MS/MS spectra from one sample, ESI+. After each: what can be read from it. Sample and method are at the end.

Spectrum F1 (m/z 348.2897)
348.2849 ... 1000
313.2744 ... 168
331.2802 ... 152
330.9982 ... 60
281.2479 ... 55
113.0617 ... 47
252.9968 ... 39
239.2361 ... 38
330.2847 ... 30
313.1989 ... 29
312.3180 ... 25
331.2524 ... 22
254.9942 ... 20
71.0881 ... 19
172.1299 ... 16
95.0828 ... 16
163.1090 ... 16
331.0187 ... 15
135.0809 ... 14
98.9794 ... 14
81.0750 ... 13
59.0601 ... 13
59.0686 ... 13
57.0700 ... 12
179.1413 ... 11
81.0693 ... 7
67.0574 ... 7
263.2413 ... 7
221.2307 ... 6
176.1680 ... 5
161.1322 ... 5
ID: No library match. No formula scored well. Small ions: 59.0601 C2H7N2+, 57.0700 C4H9+. Eluted at 1.4 min.

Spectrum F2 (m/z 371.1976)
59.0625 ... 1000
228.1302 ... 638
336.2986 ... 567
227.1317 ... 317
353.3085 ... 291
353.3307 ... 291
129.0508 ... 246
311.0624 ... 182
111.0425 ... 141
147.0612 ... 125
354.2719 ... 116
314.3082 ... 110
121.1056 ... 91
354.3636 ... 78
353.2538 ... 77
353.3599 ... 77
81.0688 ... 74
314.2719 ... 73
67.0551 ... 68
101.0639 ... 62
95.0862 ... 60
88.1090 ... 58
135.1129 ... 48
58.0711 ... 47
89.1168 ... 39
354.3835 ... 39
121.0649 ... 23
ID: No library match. No formula scored well. Small ions: 95.0862 C7H11+, 67.0551 C5H7+. Eluted at 1.5 min.

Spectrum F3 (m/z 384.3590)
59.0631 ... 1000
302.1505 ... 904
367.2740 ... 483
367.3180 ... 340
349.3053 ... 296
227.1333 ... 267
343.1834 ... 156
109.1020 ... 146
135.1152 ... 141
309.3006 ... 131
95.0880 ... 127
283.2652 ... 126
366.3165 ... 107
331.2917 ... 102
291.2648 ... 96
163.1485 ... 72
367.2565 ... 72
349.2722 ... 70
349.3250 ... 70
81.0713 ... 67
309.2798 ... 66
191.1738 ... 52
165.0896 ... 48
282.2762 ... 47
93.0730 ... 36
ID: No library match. No formula scored well. Small ions: 163.1485 C12H19+, 109.1020 C8H13+. Eluted at 1.9 min.

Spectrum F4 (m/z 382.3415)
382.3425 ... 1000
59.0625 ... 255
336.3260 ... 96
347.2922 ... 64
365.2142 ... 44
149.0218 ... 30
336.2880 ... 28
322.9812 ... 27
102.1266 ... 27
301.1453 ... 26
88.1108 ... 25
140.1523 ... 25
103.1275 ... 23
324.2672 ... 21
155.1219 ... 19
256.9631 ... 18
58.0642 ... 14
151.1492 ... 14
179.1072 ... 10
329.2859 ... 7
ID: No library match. No formula scored well. Small ions: 151.1492 C11H19+, 102.1266 C6H16N+, 58.0642 C3H8N+. Eluted at 1.5 min.

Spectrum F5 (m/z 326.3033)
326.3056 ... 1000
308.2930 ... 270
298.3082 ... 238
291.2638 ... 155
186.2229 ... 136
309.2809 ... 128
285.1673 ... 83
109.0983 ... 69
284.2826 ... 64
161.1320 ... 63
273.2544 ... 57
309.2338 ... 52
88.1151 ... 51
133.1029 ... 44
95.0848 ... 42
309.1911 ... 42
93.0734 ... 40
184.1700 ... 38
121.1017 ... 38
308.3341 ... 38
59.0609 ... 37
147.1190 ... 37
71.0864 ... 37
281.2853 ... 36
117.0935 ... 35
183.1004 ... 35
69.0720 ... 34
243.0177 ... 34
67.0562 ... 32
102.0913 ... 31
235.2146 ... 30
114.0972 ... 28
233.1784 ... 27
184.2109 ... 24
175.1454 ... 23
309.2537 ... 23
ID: Best ion formula, uncertain: C20H40NO2+. Eluted at 1.9 min.

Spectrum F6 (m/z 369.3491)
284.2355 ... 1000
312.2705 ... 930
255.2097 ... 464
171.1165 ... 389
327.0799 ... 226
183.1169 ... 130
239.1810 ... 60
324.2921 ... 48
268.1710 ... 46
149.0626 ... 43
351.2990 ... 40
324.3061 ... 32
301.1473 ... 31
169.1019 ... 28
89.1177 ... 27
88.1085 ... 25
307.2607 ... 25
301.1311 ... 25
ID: Best ion formula, uncertain: C27H45+. May be an in-source fragment. Eluted at 1.5 min.

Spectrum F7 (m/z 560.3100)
560.3098 ... 1000 precursor
501.2383 ... 178 C23H43KO7P+ loss of C3H9N
500.2461 ... 33
543.3876 ... 29
162.9548 ... 26 C2H5KO4P+
439.1968 ... 19
525.3768 ... 14
261.2126 ... 10
403.2325 ... 10
339.2881 ... 9 C21H39O3+
305.2397 ... 9
177.1179 ... 8
543.4045 ... 6
504.2892 ... 5
502.3449 ... 5
397.2912 ... 5
ID: Likely the lipid LPC 18:1 (C26H52NO7P, [M+K]+). Eluted at 1.6 min.

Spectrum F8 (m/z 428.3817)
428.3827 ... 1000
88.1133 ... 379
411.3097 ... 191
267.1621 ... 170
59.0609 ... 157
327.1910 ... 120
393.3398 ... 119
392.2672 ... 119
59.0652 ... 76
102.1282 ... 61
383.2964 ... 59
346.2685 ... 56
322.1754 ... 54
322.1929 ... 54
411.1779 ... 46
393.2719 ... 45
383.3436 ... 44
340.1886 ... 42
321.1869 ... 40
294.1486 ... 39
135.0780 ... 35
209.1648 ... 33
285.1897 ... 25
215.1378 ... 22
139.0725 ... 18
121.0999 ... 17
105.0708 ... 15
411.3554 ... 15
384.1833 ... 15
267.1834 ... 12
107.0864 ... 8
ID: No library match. No formula scored well. Small ions: 102.1282 C6H16N+, 59.0609 C2H7N2+. Eluted at 1.4 min.

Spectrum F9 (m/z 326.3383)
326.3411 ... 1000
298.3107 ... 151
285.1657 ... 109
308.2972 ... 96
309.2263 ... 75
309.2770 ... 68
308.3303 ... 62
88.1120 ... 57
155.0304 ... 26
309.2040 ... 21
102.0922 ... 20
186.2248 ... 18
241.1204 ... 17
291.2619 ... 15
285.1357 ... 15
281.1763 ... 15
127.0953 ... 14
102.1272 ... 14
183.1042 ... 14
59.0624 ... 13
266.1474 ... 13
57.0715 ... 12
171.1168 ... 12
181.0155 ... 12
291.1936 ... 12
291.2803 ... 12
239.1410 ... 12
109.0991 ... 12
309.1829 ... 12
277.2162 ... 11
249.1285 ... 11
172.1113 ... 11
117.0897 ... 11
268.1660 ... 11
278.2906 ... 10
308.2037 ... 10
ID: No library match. No formula scored well. Small ions: 102.1272 C6H16N+, 102.0922 C5H12NO+, 88.1120 C5H14N+. Eluted at 2.1 min.

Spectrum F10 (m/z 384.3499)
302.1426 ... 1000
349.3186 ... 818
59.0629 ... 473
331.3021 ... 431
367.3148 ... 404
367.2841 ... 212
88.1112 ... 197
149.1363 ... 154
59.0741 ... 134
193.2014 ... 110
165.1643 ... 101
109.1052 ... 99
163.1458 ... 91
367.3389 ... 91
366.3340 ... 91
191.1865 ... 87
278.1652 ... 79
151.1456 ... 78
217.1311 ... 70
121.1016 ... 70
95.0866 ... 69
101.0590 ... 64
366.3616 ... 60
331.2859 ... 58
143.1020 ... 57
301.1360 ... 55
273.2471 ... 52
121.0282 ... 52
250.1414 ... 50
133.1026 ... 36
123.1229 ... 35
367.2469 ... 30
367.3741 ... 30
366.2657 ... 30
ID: Best ion formula, uncertain: C23H46NO3+. This scan alone may not settle the call. Eluted at 1.5 min.

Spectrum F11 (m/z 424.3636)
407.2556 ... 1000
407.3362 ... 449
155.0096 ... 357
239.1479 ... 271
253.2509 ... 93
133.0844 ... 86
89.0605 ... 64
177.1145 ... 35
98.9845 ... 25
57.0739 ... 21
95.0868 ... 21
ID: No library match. No formula scored well. Losses from the precursor: NH3 to 407.3362. Small ions: 89.0605 C4H9O2+. Eluted at 1.7 min.

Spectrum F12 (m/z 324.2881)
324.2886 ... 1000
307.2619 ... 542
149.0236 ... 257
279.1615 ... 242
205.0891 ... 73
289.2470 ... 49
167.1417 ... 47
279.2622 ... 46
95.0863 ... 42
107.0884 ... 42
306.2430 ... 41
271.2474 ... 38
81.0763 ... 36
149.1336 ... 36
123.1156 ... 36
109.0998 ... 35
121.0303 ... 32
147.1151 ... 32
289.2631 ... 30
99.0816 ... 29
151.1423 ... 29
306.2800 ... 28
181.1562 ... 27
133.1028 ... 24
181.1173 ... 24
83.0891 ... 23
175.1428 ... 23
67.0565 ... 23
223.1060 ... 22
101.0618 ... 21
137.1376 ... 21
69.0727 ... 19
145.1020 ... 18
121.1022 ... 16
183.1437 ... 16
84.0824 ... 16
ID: Best ion formula, uncertain: C20H38NO2+. Eluted at 1.5 min.

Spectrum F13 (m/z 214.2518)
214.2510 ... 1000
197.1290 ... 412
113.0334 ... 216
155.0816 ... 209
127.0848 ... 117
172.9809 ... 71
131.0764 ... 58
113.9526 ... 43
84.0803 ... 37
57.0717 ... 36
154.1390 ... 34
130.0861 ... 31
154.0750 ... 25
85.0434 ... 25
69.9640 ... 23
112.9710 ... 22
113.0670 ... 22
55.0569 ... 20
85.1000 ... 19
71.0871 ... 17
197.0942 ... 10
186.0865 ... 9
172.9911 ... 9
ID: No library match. No formula scored well. Eluted at 1.5 min.

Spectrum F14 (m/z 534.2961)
534.2959 ... 1000 precursor
475.2222 ... 164 C21H41KO7P+ loss of C3H9N
104.1081 ... 31 C5H14NO+
517.3260 ... 8
489.2452 ... 6
ID: Likely formula C24H50NO7P ([M+K]+, ion C24H50KNO7P+). Likely class: Glycerophospholipids. This scan alone may not settle the call. Eluted at 1.6 min.

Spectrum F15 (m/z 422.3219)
422.3246 ... 1000 precursor
363.2502 ... 505 C20H36NaO4+ loss of C3H9N
405.2526 ... 89
387.3251 ... 27
377.2715 ... 26
149.0262 ... 23
404.3074 ... 22
250.0852 ... 22
376.3199 ... 21 C22H43NNaO2+ loss of CH2O2
405.3263 ... 17
404.2747 ... 17
362.1628 ... 16
144.1767 ... 13
88.1135 ... 13
405.3468 ... 11
377.2576 ... 11
ID: Tentatively the lipid CAR 16:0 (C23H45NO4, [M+Na]+). Another ion of the same compound would help confirm this. Eluted at 1.6 min.

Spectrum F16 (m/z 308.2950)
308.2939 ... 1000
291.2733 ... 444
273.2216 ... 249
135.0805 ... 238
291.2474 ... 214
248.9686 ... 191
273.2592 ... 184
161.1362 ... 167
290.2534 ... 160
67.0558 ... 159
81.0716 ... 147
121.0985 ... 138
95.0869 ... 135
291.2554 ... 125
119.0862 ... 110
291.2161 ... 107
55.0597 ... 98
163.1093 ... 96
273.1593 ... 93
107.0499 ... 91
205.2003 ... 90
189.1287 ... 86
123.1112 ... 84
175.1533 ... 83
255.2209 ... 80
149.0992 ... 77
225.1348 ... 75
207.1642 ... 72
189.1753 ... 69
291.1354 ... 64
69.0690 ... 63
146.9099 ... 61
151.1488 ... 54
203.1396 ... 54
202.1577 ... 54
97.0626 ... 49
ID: Best ion formula, uncertain: C20H38NO+. Eluted at 1.4 min.

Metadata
Sample origin: Mus musculus
Sample: time: 24 weeks of age; strain: C57BL/6; material: dorsal root ganglia; treatment: control diet
Study: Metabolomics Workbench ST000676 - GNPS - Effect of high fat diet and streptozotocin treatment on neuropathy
